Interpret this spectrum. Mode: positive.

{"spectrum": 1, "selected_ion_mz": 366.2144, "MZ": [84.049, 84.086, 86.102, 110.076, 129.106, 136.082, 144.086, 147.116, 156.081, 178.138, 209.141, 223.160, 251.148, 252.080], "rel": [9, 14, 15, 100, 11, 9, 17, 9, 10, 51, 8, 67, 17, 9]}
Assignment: Ion formula probably C17H28N5O4+. Retention time: 2.4 min.

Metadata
Organism: Mus musculus
Instrument: impact
Health: healthy
Infection phase: pre
Material: feces
Treatment: uninfected control
Method: LC-MS C18 positive ESI, maXis Impact
Latitude and longitude as deposited: 32.84 N, 117.26 W
Extract: 50% methanol
Time: day 0 post-infection
Accession: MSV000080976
